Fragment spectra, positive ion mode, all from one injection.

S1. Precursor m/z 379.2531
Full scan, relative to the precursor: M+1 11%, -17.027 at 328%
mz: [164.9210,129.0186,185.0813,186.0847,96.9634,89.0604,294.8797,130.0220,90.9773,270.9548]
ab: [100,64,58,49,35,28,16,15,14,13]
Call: The ion is C18H36NO7+. What was isolated is the M+1 isotope of that ion. Retention 2066 s. Collision energy 27.5.

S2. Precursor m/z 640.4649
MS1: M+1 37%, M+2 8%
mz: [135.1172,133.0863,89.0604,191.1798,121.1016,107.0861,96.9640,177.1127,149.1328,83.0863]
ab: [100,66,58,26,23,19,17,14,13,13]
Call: Best ion formula, uncertain: C32H66NO11+. The call may need more than this one scan. Retention 2066 s. Collision energy 27.5.
Fragment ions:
- 83.0863 C6H11+
- 89.0604 C4H9O2+
- 107.0861 C8H11+
- 121.1016 C9H13+
- 133.0863 C6H13O3+
- 135.1172 C10H15+
- 149.1328 C11H17+
- 177.1127 C8H17O4+
- 191.1798 C14H23+

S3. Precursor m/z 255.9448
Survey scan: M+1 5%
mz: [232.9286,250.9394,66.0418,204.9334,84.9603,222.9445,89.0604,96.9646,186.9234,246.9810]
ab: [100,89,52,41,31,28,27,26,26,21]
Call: Reads as inorganic or metal-containing ion. Retention 2068 s. Collision energy 27.5.

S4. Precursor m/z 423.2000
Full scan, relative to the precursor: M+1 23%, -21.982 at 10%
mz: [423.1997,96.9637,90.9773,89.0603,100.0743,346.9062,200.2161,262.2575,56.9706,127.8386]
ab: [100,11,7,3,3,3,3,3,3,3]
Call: The ion is C20H32NaO8+. Another ion of the same compound would help confirm this. Retention 2068 s. Collision energy 27.5.

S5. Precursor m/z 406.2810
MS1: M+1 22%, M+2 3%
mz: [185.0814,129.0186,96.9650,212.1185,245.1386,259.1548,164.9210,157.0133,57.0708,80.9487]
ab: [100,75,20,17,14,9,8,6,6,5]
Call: Tentatively CCCCCCOC(=O)C(O)(CC(=O)OCCCC)CC(=O)OCCCC or a related isomer (C20H36O7, [M+NH4]+). Class: Carboxylic acids and derivatives. Retention 2069 s. Collision energy 27.5.
Possible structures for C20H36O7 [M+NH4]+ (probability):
- CCCCCCOC(=O)C(O)(CC(=O)OCCCC)CC(=O)OCCCC 24%
- CCCCCCOC(=O)CC(O)(CC(=O)OCCCC)C(=O)OCCCC (in silico) 7%
- not listed 69%
Fragment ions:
- 57.0708 C4H9+
- 129.0186 C5H5O4+
- 157.0133 C6H5O5+
- 185.0814 C9H13O4+
- 245.1386 C12H21O5+
- 259.1548 C13H23O5+

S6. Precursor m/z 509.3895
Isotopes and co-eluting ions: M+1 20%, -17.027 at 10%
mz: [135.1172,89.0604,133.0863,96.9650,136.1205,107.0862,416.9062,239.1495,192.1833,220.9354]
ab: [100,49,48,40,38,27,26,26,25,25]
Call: C26H54NO8+; most likely C26H50O8 as [M+NH4]+. No structure assigned. What was isolated is the M+1 isotope of that ion. Retention 2070 s. Collision energy 27.5.

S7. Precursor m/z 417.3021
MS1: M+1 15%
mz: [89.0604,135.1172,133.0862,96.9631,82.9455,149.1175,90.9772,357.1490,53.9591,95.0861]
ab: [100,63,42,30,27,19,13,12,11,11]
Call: Fragments with one fitting formula: 149.1175 C7H17O3+, 135.1172 C10H15+, 133.0862 C6H13O3+, 95.0861 C7H11+, 89.0604 C4H9O2+. Often a marker: 133.0862 (polyethylene glycol unit), 89.0604 (polyethylene glycol unit); isomers are possible. No formula scored well. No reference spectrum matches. Retention 2071 s. Collision energy 27.5.

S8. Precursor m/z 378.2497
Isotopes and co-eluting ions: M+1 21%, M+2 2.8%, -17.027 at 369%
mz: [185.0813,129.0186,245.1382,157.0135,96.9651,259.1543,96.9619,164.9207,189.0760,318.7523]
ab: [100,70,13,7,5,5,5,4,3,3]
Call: Likely Tributyl citrate, CCCCOC(=O)CC(O)(CC(=O)OCCCC)C(=O)OCCCC (C18H32O7, [M+NH4]+). Class: Carboxylic acids and derivatives. Retention 2071 s. Collision energy 27.5.
Possible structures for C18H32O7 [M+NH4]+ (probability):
- Tributyl citrate, CCCCOC(=O)CC(O)(CC(=O)OCCCC)C(=O)OCCCC 73%
- tris(2-methylpropyl) 2-hydroxypropane-1,2,3-tricarboxylate, CC(C)COC(=O)CC(O)(CC(=O)OCC(C)C)C(=O)OCC(C)C 5%
- dibutyl 2-(1-butylperoxyethenyl)-2-hydroxybutanedioate, C=C(OOCCCC)C(O)(CC(=O)OCCCC)C(=O)OCCCC 3%
- not listed 19%
Fragment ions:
- 129.0186 C5H5O4+
- 157.0135 C6H5O5+
- 185.0813 C9H13O4+
- 245.1382 C12H21O5+ (*C(O)(CC(=O)OCCCC)C(=O)OCCCC)
- 259.1543 C13H23O5+

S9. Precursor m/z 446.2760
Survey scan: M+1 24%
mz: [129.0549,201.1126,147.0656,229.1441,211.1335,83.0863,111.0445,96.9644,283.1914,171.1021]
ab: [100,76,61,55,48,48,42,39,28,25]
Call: Best ion formula, uncertain: C22H40NO8+. Retention 2073 s. Collision energy 27.5.
Fragment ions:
- 83.0863 C6H11+
- 111.0445 C6H7O2+
- 129.0549 C6H9O3+
- 147.0656 C6H11O4+
- 171.1021 C9H15O3+
- 201.1126 C10H17O4+
- 211.1335 C12H19O3+
- 229.1441 C12H21O4+
- 283.1914 C16H27O4+

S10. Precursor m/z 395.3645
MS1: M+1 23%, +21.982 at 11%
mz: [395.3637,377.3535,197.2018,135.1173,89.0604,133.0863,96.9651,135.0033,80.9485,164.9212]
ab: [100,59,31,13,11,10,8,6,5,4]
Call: Best ion formula, uncertain: C24H47N2O2+. Retention 2073 s. Collision energy 27.5.
Fragment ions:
- 135.1173 C10H15+
- 197.2018 C12H25N2+
- 377.3535 C24H45N2O+ (loss of H2O)
- 395.3637 C24H47N2O2+ precursor

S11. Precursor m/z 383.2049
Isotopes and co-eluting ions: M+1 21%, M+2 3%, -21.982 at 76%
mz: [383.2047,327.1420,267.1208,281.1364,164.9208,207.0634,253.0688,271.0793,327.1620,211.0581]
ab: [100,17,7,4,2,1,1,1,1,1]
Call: Likely Tributyl citrate, CCCCOC(=O)CC(O)(CC(=O)OCCCC)C(=O)OCCCC (C18H32O7, [M+Na]+). Class: Carboxylic acids and derivatives. Retention 2074 s. Collision energy 27.5.
Possible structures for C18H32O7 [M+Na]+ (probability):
- Tributyl citrate, CCCCOC(=O)CC(O)(CC(=O)OCCCC)C(=O)OCCCC 87%
- tris(2-methylpropyl) 2-hydroxypropane-1,2,3-tricarboxylate, CC(C)COC(=O)CC(O)(CC(=O)OCC(C)C)C(=O)OCC(C)C 6%
- not listed 7%
Fragment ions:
- 207.0634 C9H12NaO4+
- 253.0688 C10H14NaO6+
- 267.1208 C12H20NaO5+
- 271.0793 C10H16NaO7+
- 281.1364 C13H22NaO5+
- 327.1420 C14H24NaO7+ (loss of C4H8)
- 383.2047 C18H32NaO7+ precursor

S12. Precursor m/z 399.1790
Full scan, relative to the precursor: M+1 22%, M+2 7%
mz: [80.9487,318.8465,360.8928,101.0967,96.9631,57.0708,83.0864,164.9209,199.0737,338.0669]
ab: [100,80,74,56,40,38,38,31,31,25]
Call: The ion is C18H32KO7+. Another ion of the same compound would help confirm this. Much of the strong signal is not assigned to this ion. Retention 2075 s. Collision energy 27.5.

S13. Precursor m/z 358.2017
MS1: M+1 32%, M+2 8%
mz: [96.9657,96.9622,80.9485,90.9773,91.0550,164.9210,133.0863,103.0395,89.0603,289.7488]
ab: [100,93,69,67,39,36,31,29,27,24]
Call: Best ion formula, uncertain: C21H28NO4+. A better scan would help confirm this. Much of the strong signal is not assigned to this ion. Retention 2076 s. Collision energy 27.5.

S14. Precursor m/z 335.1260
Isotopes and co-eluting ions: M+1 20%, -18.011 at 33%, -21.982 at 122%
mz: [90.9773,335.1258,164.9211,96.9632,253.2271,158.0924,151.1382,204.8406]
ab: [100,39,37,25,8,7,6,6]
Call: The ion is C19H20NaO4+. Another ion of the same compound would help confirm this. Much of the strong signal is not assigned to this ion. Retention 2076 s. Collision energy 27.5.

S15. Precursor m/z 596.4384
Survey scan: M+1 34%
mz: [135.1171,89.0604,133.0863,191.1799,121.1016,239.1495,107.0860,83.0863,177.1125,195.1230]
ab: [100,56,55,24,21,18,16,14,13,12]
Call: Best ion formula, uncertain: C30H62NO10+. Retention 2077 s. Collision energy 27.5.
Fragment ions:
- 83.0863 C6H11+
- 89.0604 C4H9O2+
- 107.0860 C8H11+
- 121.1016 C9H13+
- 133.0863 C6H13O3+
- 135.1171 C10H15+
- 177.1125 C8H17O4+
- 191.1799 C14H23+
- 195.1230 C8H19O5+
- 239.1495 C10H23O6+

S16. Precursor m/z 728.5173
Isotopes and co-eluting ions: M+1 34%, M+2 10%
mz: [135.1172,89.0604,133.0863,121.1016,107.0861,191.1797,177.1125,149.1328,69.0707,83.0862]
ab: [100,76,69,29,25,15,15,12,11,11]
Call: Best ion formula, uncertain: C36H74NO13+. The call may need more than this one scan. Retention 2077 s. Collision energy 27.5.
Possible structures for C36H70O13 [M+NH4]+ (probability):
- CCCCCCCCCC(=O)OCCOCCOCCOCCOCCOCCOCCOCCOCCOCCOC(=O)CCCCC 12%
- CCCCC(CC)C(=O)OCCOCCOCCOCCOCCOCCOCCOCCOCCOCCOC(=O)C(CC)CCCC 8%
- CCCCCCCC(=O)OCCOCCOCCOCCOCCOCCOCCOCCOCCOCCOC(=O)C(CC)CCCC 4%
- not listed 76%
Fragment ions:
- 69.0707 C5H9+
- 83.0862 C6H11+
- 89.0604 C4H9O2+
- 107.0861 C8H11+
- 121.1016 C9H13+
- 133.0863 C6H13O3+
- 135.1172 C10H15+
- 149.1328 C11H17+
- 177.1125 C8H17O4+
- 191.1797 C14H23+

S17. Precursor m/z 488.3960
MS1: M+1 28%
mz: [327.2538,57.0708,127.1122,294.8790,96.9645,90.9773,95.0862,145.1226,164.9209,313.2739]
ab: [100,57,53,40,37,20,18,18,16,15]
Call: Best ion formula, uncertain: C27H54NO6+. Retention 2078 s. Collision energy 27.5.
Fragment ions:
- 57.0708 C4H9+
- 95.0862 C7H11+
- 127.1122 C8H15O+
- 145.1226 C8H17O2+
- 313.2739 C19H37O3+
- 327.2538 C19H35O4+

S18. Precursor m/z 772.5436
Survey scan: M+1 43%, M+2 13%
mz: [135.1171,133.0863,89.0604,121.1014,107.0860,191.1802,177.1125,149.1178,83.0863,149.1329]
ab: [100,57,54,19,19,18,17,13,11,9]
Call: Best ion formula, uncertain: C38H78NO14+. The call may need more than this one scan. Retention 2080 s. Collision energy 27.5.
Fragment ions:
- 83.0863 C6H11+
- 89.0604 C4H9O2+
- 107.0860 C8H11+
- 121.1014 C9H13+
- 133.0863 C6H13O3+
- 135.1171 C10H15+
- 149.1178 C7H17O3+
- 149.1329 C11H17+
- 177.1125 C8H17O4+
- 191.1802 C14H23+

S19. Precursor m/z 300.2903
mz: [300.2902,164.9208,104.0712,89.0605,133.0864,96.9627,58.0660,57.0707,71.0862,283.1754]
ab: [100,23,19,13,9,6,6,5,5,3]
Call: The ion is C18H38NO2+. The spectrum may be mixed. Retention 2080 s. Collision energy 27.5.
Fragment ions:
- 57.0707 C4H9+
- 58.0660 C3H8N+
- 71.0862 C5H11+
- 104.0712 C4H10NO2+
- 300.2902 C18H38NO2+ precursor

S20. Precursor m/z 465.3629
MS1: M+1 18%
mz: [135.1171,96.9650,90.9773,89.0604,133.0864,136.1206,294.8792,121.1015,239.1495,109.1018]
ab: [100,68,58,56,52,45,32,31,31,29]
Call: Fragments with one fitting formula: 135.1171 C10H15+, 133.0864 C6H13O3+, 121.1015 C9H13+, 109.1018 C8H13+, 89.0604 C4H9O2+. Often a marker: 133.0864 (polyethylene glycol unit), 89.0604 (polyethylene glycol unit); isomers are possible. No formula scored well. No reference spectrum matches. Retention 2081 s. Collision energy 27.5.

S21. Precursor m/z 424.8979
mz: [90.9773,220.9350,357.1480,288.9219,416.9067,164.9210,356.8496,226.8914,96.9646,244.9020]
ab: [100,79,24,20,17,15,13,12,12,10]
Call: Reads as inorganic or metal-containing ion. The spectrum may be mixed. Retention 2081 s. Collision energy 27.5.

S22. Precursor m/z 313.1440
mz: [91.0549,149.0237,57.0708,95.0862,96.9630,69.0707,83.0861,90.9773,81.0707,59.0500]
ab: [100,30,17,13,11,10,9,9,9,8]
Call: Likely Benzyl butyl phthalate, CCCCOC(=O)c1ccccc1C(=O)OCc1ccccc1 or a close isomer (C19H20O4, [M+H]+). Class: Benzene and substituted derivatives. The spectrum may be mixed. Retention 2081 s. Collision energy 27.5.
Fragment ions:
- 57.0708 C4H9+
- 59.0500 C3H7O+
- 69.0707 C5H9+
- 81.0707 C6H9+
- 83.0861 C6H11+
- 91.0549 C7H7+
- 95.0862 C7H11+
- 149.0237 C8H5O3+

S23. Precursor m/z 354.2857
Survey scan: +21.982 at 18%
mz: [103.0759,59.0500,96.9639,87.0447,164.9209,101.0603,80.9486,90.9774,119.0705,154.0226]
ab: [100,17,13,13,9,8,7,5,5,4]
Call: C17H40NO6+; most likely C17H36O6 as [M+NH4]+. No structure assigned. Class: Organooxygen compounds. A better scan would help confirm this. Retention 2082 s. Collision energy 27.5.
Possible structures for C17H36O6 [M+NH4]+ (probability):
- CCCCOCCOCCOCOCCOCCOCCCC 38%
- not listed 62%
Fragment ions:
- 59.0500 C3H7O+
- 87.0447 C4H7O2+
- 101.0603 C5H9O2+
- 103.0759 C5H11O2+
- 119.0705 C5H11O3+

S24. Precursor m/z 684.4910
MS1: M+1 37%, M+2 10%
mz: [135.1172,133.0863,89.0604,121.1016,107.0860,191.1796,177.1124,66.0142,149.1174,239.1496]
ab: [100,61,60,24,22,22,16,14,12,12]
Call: Best ion formula, uncertain: C34H70NO12+. Retention 2082 s. Collision energy 27.5.
Possible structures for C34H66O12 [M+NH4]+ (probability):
- CC(C)CC(C)(C#CC(C)(CC(C)C)OCCOCCOCCOCCOCCO)OCCOCCOCCOCCOCCO 21%
- not listed 79%
Fragment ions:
- 89.0604 C4H9O2+
- 107.0860 C8H11+
- 121.1016 C9H13+
- 133.0863 C6H13O3+
- 135.1172 C10H15+
- 149.1174 C7H17O3+
- 177.1124 C8H17O4+
- 191.1796 C14H23+
- 239.1496 C10H23O6+

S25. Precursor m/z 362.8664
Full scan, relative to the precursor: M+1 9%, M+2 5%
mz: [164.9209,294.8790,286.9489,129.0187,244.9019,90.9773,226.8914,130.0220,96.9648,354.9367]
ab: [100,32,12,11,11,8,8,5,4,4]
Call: Reads as inorganic or metal-containing ion. Retention 2083 s. Collision energy 27.5.

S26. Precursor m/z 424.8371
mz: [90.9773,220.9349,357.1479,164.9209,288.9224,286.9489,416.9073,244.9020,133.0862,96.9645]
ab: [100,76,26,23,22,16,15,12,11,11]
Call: Reads as inorganic or metal-containing ion. The spectrum may be mixed. Retention 2084 s. Collision energy 27.5.

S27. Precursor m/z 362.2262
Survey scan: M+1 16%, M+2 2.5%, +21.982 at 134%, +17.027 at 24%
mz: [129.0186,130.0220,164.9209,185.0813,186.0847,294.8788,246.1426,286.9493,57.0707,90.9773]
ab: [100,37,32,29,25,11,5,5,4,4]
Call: Likely Tributyl citrate, CCCCOC(=O)CC(O)(CC(=O)OCCCC)C(=O)OCCCC (C18H32O7, [M+H]+). Class: Carboxylic acids and derivatives. What was isolated is the M+1 isotope of that ion. Retention 2085 s. Collision energy 27.5.

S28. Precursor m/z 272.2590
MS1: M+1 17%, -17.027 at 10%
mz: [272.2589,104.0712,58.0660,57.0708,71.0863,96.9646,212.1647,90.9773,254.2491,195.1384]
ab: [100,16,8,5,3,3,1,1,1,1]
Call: Tentatively 2-(Dodecyldimethylammonio)acetate, CCCCCCCCCCCC[N+](C)(C)CC(=O)[O-] or a related isomer (C16H33NO2, [M+H]+). Class: Carboxylic acids and derivatives. Retention 2085 s. Collision energy 27.5.
Possible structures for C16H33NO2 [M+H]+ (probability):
- 2-(Dodecyldimethylammonio)acetate, CCCCCCCCCCCC[N+](C)(C)CC(=O)[O-] 67%
- not listed 33%
Fragment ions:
- 57.0708 C4H9+
- 58.0660 C3H8N+
- 71.0863 C5H11+
- 104.0712 C4H10NO2+
- 254.2491 C16H32NO+ (loss of H2O)
- 272.2589 C16H34NO2+ precursor

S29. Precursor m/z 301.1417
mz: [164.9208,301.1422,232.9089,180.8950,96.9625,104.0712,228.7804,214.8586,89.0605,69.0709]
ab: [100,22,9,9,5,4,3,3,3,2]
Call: The ion is C16H22NaO4+. Another ion of the same compound would help confirm this. Much of the strong signal is not assigned to this ion. The spectrum may be mixed. Retention 2088 s. Collision energy 27.5.

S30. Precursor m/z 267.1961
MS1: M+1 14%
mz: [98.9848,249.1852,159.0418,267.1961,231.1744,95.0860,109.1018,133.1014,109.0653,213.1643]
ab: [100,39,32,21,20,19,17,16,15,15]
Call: The ion is C16H27O3+. Retention 2089 s. Collision energy 27.5.
Fragment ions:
- 95.0860 C7H11+
- 109.0653 C7H9O+
- 109.1018 C8H13+
- 133.1014 C10H13+
- 213.1643 C16H21+ (loss of 3 H2O)
- 231.1744 C16H23O+ (loss of 2 H2O)
- 249.1852 C16H25O2+ (loss of H2O)
- 267.1961 C16H27O3+ precursor

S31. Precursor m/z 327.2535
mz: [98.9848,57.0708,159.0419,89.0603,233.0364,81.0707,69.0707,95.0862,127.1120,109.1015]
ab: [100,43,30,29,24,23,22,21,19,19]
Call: Best ion formula, uncertain: C19H35O4+. May be an in-source fragment. The spectrum may be mixed. Retention 2089 s. Collision energy 27.5.
Fragment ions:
- 57.0708 C4H9+
- 69.0707 C5H9+
- 81.0707 C6H9+
- 95.0862 C7H11+
- 109.1015 C8H13+
- 127.1120 C8H15O+

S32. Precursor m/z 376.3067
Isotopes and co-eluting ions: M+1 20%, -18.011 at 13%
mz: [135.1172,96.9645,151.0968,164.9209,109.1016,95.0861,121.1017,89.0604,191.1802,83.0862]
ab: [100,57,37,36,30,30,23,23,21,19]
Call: Best ion formula, uncertain: C20H42NO5+. Retention 2089 s. Collision energy 27.5.
Fragment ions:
- 83.0862 C6H11+
- 95.0861 C7H11+
- 109.1016 C8H13+
- 121.1017 C9H13+
- 135.1172 C10H15+
- 151.0968 C6H15O4+
- 191.1802 C14H23+

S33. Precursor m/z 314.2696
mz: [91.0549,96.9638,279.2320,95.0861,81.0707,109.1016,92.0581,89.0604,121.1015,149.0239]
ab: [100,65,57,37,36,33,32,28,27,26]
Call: A weak lead: FA 18:2;O, C18H32O3, [M+NH4]+. The spectrum may be mixed. Retention 2090 s. Collision energy 27.5.
Fragment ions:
- 81.0707 C6H9+
- 91.0549 C7H7+
- 95.0861 C7H11+
- 109.1016 C8H13+
- 121.1015 C9H13+
- 279.2320 C18H31O2+ (loss of H2O + NH3)

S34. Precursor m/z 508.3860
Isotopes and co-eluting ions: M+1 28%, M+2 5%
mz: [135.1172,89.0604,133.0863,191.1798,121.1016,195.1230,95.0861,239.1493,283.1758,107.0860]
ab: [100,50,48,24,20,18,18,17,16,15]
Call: C26H54NO8+; most likely C26H50O8 as [M+NH4]+. No structure assigned. Retention 2091 s. Collision energy 27.5.
Fragment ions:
- 89.0604 C4H9O2+
- 95.0861 C7H11+
- 107.0860 C8H11+
- 121.1016 C9H13+
- 133.0863 C6H13O3+
- 135.1172 C10H15+
- 191.1798 C14H23+
- 195.1230 C8H19O5+
- 239.1493 C10H23O6+
- 283.1758 C12H27O7+

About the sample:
Source: Homo sapiens
Mass spectrometer: Thermo Q Exactive Orbitrap
Preparation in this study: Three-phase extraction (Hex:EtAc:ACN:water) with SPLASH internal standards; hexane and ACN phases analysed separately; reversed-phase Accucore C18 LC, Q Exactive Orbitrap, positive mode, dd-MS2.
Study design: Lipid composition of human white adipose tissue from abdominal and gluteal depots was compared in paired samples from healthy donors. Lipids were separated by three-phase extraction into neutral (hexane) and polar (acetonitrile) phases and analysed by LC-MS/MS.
This injection: extract: acetonitrile phase (polar lipids); clinical group: healthy; material: adipose tissue; sample source: Gluteal WAT
Project: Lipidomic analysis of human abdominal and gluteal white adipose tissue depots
